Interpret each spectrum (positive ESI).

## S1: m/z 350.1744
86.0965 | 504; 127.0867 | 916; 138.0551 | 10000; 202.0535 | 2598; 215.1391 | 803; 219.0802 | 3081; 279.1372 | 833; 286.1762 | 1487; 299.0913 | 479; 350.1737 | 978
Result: Likely formula C14H27N3O5S ([M+H]+, ion C14H28N3O5S+). Confidence 0.81. Retention 1.1 min.
Assigned peaks: m/z 350.1737 precursor; m/z 286.1762 C13H24N3O4+; m/z 279.1372 C11H23N2O4S+; m/z 219.0802 C8H15N2O3S+; m/z 215.1391 C10H19N2O3+; m/z 202.0535 C8H12NO3S+; m/z 138.0551 C7H8NO2+; m/z 127.0867 C6H11N2O+; m/z 86.0965 C5H12N+

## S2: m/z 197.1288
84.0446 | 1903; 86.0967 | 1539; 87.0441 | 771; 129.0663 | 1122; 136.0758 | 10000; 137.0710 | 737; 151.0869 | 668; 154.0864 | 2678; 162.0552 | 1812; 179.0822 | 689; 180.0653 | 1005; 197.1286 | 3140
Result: Best ion formula, uncertain: C10H17N2O2+. Confidence 0.83. Retention 1.1 min.
Possible structures (probability): 0.07 4-amino-5-(cyclopentylamino)-5-oxopentanoic acid, NC(CCC(=O)O)C(=O)NC1CCCC1 as [M+H-H2O]+; 0.05 Fasoracetam, O=C1CCC(C(=O)N2CCCCC2)N1 as [M+H]+; 0.88 not listed
Assigned peaks: m/z 197.1286 precursor; m/z 154.0864 C8H12NO2+; m/z 151.0869 C8H11N2O+; m/z 137.0710 C7H9N2O+; m/z 136.0758 C8H10NO+; m/z 129.0663 C5H9N2O2+; m/z 87.0441 C4H7O2+; m/z 86.0967 C5H12N+; m/z 84.0446 C4H6NO+

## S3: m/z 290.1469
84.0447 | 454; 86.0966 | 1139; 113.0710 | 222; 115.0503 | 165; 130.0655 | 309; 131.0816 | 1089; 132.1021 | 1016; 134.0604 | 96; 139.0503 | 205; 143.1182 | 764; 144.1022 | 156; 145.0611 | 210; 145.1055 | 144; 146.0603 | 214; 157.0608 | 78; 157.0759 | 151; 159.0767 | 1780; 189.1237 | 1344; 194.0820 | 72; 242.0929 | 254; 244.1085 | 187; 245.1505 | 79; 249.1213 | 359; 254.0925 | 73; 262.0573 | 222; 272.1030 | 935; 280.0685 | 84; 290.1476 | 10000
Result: Likely formula C13H21N3O3 ([M+Na]+, ion C13H21N3NaO3+). Class: Carboxylic acids and derivatives. Another ion of the same compound would help confirm this. Confidence 0.81. Retention 1.1 min.
Assigned peaks: m/z 290.1476 precursor; m/z 249.1213 C11H18N2NaO3+; m/z 194.0820 C10H12NO3+; m/z 189.1237 C8H17N2O3+; m/z 159.0767 C6H11N2O3+; m/z 157.0759 C10H9N2+; m/z 157.0608 C6H9N2O3+; m/z 146.0603 C9H8NO+; m/z 145.0611 C5H9N2O3+; m/z 144.1022 C7H14NO2+; m/z 143.1182 C7H15N2O+; m/z 139.0503 C6H7N2O2+; m/z 134.0604 C8H8NO+; m/z 132.1021 C6H14NO2+; m/z 131.0816 C5H11N2O2+; m/z 130.0655 C9H8N+; m/z 115.0503 C4H7N2O2+; m/z 113.0710 C5H9N2O+; m/z 86.0966 C5H12N+; m/z 84.0447 C4H6NO+

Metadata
Organism: Amycolatopsis
Acquired on: Q-Exactive
Preparation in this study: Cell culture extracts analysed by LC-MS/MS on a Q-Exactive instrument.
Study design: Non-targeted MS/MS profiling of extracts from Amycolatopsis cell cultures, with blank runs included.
Material: cell culture extract
Method: Q-Exactive LC-MS/MS
Title: Amycolatopsis Extracts
Accession: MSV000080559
